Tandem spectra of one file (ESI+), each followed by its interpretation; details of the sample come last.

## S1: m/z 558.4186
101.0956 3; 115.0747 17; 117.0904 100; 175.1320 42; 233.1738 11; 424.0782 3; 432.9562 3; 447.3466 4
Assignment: Tentatively PPG (9), CC(O)COC(C)COC(C)COC(C)COC(C)COC(C)COC(C)COC(C)COC(C)CO (C27H56O10, [M+NH4]+). Likely class: Organooxygen compounds. (p = 0.66). RT = 8.4 min.
Assigned peaks: m/z 115.0747 C6H11O2+ | m/z 117.0904 C6H13O2+ | m/z 175.1320 C9H19O3+ | m/z 233.1738 C12H25O4+
Candidates for C27H56O10 [M+NH4]+, with the chance of each: PPG (9), CC(O)COC(C)COC(C)COC(C)COC(C)COC(C)COC(C)COC(C)COC(C)CO (66%) | none of these (34%)

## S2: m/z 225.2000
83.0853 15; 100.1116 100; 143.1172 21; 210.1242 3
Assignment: No formula scored well. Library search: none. RT = 8.4 min

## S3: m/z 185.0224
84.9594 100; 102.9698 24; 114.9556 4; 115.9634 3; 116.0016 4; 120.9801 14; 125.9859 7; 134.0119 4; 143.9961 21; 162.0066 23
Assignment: Probably not a sample metabolite as such: calcium adduct ion, CaC5H9N2O3+. (p = 0.93). RT = 8.5 min

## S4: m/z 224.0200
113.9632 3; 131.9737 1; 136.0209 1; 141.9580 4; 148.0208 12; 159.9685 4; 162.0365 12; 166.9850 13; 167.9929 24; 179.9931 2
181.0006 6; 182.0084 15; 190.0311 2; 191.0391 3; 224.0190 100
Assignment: [M+H]+ of C10H9NOS2, probably 1-(1,3-benzothiazol-2-ylsulfanyl)propan-2-one, CC(=O)CSc1nc2ccccc2s1. Likely class: Benzothiazoles. (p = 0.75). RT = 8.5 min.
Assigned peaks: m/z 136.0209 C7H6NS+ (*c1nc2ccccc2s1) | m/z 148.0208 C8H6NS+ (C2H4OS lost) | m/z 162.0365 C9H8NS+ (CH2OS lost) | m/z 166.9850 C7H5NS2+• | m/z 167.9929 C7H6NS2+ (*Sc1nc2ccccc2s1) | m/z 179.9931 C8H6NS2+ (C2H4O lost) | m/z 181.0006 C8H7NS2+• | m/z 182.0084 C8H8NS2+ (C2H2O lost) | m/z 190.0311 C10H8NOS+ (H2S lost) | m/z 191.0391 C10H9NOS+• | m/z 224.0190 precursor
Candidates for C10H9NOS2 [M+H]+, with the chance of each: 1-(1,3-benzothiazol-2-ylsulfanyl)propan-2-one, CC(=O)CSc1nc2ccccc2s1 (75%) | none of these (25%)

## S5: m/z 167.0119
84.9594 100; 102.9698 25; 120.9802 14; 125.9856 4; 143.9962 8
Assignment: Reads as inorganic or metal-containing ion. (p = 0.80). RT = 8.6 min

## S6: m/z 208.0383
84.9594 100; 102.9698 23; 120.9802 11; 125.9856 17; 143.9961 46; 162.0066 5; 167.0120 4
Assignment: Probably not a sample metabolite as such: calcium adduct ion, CaC7H10N3O2+. (p = 0.80). RT = 9.0 min

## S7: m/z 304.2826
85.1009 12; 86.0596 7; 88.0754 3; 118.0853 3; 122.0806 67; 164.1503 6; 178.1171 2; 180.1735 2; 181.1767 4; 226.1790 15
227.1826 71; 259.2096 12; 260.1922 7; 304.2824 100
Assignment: Composition C17H38NO3+; not identified further. This scan alone may not settle the call. RT = 9.1 min

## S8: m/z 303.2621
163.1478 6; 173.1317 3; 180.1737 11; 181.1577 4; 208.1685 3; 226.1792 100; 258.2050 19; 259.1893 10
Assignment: Best ion formula, uncertain: C16H35N2O3+. (p = 0.60). RT = 9.1 min.
Assigned peaks: m/z 163.1478 C12H19+ | m/z 226.1792 C13H24NO2+ (C3H11NO lost) | m/z 258.2050 C14H28NO3+ (C2H7N lost)

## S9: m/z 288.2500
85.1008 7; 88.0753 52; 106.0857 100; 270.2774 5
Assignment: Fragments with one fitting formula: 88.0753 C4H10NO+, 85.1008 C6H13+. No formula scored well. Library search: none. RT = 9.2 min

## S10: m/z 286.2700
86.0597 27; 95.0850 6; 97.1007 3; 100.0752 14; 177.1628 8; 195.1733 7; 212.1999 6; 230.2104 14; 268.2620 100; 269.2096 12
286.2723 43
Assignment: Best ion formula, uncertain: C17H36NO2+. (p = 0.80). RT = 9.2 min.
Assigned peaks: m/z 86.0597 C4H8NO+ | m/z 95.0850 C7H11+ | m/z 100.0752 C5H10NO+ | m/z 212.1999 C13H26NO+ (C4H10O lost) | m/z 230.2104 C13H28NO2+ (C4H8 lost) | m/z 268.2620 C17H34NO+ (H2O lost) | m/z 286.2723 precursor

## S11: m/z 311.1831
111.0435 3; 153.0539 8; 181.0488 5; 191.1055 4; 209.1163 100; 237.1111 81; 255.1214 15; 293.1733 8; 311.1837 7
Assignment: Likely formula C17H26O5 ([M+H]+, ion C17H27O5+). (p = 0.83). RT = 9.2 min.
Assigned peaks: m/z 153.0539 C8H9O3+ | m/z 181.0488 C9H9O4+ | m/z 209.1163 C12H17O3+ | m/z 237.1111 C13H17O4+ (C4H10O lost) | m/z 255.1214 C13H19O5+ (C4H8 lost) | m/z 293.1733 C17H25O4+ (H2O lost) | m/z 311.1837 precursor

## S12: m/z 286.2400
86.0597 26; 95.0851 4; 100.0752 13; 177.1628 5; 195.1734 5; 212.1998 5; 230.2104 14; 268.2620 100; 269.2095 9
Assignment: Fragments with one fitting formula: 86.0597 C4H8NO+. No formula scored well. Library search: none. RT = 9.2 min

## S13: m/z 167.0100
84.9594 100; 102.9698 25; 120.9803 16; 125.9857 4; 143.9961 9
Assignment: Probably not a sample metabolite as such: calcium adduct ion, CaC3H8N2O2Na+. (p = 0.86). RT = 9.2 min

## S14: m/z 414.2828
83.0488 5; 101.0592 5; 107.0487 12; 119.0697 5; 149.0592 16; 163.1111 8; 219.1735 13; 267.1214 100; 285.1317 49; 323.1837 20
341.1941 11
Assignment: Composition C22H40NO6+; not identified further. Much of the strong signal is not assigned to this ion. RT = 9.3 min

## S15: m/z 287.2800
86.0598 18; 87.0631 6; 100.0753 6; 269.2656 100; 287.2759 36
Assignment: Fragments with one fitting formula: 100.0753 C5H10NO+, 86.0598 C4H8NO+. No formula scored well. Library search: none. RT = 9.4 min

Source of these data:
Source given for the study: environmental samples
Mass spectrometer: Q Exactive
Extract: solid phase extraction (PPL), methanol
Method: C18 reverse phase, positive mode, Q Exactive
Material: soil dissolved organic matter
Project: Soil DOM
Keywords: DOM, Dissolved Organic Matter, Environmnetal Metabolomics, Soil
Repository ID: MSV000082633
